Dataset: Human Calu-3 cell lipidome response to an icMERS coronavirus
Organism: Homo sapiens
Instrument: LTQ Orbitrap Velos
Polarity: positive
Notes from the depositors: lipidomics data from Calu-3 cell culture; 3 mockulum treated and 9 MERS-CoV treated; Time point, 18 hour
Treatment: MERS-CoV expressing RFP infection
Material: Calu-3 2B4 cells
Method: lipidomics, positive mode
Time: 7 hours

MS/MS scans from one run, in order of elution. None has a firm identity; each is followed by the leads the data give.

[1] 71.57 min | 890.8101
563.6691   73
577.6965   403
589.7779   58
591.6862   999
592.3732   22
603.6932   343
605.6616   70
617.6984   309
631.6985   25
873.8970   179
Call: The ion is C56H108NO6+. A better scan would help confirm this.

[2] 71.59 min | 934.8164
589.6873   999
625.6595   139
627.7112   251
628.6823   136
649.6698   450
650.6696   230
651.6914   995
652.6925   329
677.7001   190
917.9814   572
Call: Best ion formula, uncertain: C61H108NO5+. A better scan would help confirm this.

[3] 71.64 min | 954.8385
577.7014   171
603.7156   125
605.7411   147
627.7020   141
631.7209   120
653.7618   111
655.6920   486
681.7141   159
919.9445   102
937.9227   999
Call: Best ion formula, uncertain: C61H112NO6+. A better scan would help confirm this.

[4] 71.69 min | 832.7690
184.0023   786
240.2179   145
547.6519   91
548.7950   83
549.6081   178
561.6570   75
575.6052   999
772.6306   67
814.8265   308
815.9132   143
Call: Best ion formula, uncertain: C53H102NO5+.

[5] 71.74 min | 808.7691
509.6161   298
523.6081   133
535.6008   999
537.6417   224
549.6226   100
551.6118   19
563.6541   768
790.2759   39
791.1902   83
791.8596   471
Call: Best ion formula, uncertain: C51H102NO5+.

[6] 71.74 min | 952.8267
293.2533   36
311.2636   66
341.3796   28
605.7402   44
607.6756   999 "C42H87O+"
623.6359   27
651.6532   245
653.7657   11
679.6747   25
935.9229   240
Call: Likely formula C61H106O6 ([M+NH4]+, ion C61H110NO6+). Estimated probability 0.85.

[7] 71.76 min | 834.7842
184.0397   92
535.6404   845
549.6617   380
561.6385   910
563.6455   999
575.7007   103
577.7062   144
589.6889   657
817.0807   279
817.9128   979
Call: Best ion formula, uncertain: C53H104NO5+.

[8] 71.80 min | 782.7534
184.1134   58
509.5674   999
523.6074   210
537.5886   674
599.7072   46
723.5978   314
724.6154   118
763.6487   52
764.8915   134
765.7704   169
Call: Best ion formula, uncertain: C49H100NO5+. A better scan would help confirm this.

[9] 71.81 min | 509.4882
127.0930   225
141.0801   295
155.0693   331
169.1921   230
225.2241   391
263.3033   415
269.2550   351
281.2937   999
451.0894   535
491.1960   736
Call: Best ion formula, uncertain: C33H65O3+. A better scan would help confirm this. Much of the strong signal is not assigned to this ion.

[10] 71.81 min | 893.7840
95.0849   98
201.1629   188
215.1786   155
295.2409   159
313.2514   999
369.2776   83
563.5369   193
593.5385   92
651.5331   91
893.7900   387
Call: By mass alone: 95.0849 C7H11+.

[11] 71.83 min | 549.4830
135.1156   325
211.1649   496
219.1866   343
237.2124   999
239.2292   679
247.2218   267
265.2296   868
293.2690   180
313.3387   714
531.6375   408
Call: The ion is C35H65O4+. A better scan would help confirm this.

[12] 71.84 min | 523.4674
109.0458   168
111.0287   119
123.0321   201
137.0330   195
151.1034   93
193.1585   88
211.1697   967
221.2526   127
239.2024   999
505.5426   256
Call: The ion is C33H63O4+. A better scan would help confirm this.

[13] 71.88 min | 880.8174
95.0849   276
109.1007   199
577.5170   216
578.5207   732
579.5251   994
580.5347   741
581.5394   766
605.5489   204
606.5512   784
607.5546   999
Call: Best ion formula, uncertain: C55H108NO6+. The selected precursor is its M+2 isotope peak.

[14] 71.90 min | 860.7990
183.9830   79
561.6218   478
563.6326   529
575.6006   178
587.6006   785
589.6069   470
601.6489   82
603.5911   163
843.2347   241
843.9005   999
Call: Best ion formula, uncertain: C55H106NO5+. A better scan would help confirm this.

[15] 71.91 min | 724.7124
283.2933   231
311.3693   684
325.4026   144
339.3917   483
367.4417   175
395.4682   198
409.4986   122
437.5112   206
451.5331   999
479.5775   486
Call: Best ion formula, uncertain: C46H94NO4+. A better scan would help confirm this.

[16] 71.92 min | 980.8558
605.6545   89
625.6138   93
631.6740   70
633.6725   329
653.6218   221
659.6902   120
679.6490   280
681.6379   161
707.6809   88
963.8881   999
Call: Best ion formula, uncertain: C63H114NO6+. A better scan would help confirm this.

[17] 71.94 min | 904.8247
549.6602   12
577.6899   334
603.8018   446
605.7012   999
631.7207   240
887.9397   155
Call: Best ion formula, uncertain: C57H110NO6+.

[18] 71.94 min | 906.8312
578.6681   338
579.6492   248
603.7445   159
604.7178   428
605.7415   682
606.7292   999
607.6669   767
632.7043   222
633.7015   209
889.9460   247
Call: Best ion formula, uncertain: C57H110NO6+. The selected precursor is its M+2 isotope peak.

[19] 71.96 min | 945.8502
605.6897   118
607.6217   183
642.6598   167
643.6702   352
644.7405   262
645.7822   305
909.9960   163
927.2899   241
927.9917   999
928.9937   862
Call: Best ion formula, uncertain: C59H113N2O6+. Another ion of the same compound would help confirm this.

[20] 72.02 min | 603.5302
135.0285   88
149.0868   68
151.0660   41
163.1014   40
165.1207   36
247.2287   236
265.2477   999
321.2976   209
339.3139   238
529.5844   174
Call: The ion is C39H71O4+. A better scan would help confirm this. Much of the strong signal is not assigned to this ion.

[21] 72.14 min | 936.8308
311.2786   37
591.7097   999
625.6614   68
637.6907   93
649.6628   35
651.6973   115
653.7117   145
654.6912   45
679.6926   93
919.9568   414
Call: Best ion formula, uncertain: C61H110NO5+. A better scan would help confirm this.

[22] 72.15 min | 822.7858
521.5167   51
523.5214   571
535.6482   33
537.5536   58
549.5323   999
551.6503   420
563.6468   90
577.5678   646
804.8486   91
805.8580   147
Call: Best ion formula, uncertain: C52H104NO5+. A better scan would help confirm this.

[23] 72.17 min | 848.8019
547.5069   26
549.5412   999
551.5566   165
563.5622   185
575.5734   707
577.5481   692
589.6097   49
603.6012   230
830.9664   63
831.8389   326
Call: Best ion formula, uncertain: C54H106NO5+. A better scan would help confirm this.

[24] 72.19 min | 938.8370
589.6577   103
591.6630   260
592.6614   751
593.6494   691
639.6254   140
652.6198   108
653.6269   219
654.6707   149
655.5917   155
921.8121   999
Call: Best ion formula, uncertain: C61H110NO5+. The selected precursor is its M+2 isotope peak.

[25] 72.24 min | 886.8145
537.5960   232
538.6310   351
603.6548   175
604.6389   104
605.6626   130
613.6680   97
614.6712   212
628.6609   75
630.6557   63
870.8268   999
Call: Best ion formula, uncertain: C57H108NO5+.

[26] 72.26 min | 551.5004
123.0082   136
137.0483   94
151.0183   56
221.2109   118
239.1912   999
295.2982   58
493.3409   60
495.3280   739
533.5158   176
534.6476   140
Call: The ion is C35H67O4+. A better scan would help confirm this.

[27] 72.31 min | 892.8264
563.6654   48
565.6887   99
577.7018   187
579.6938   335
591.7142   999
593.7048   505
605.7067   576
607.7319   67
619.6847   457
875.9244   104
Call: Best ion formula, uncertain: C56H110NO6+.

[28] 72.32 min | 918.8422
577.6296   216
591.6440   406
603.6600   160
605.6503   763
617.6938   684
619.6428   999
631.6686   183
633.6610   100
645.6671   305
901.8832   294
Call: The ion is C58H112NO6+. A better scan would help confirm this.

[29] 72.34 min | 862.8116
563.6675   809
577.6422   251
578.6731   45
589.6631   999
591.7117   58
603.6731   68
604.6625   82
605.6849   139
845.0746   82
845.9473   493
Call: Best ion formula, uncertain: C55H108NO5+. A better scan would help confirm this.

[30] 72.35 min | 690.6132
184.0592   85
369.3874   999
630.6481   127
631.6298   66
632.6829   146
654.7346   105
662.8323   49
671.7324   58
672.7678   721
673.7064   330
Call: Best ion formula, uncertain: C47H80NO2+. A better scan would help confirm this.
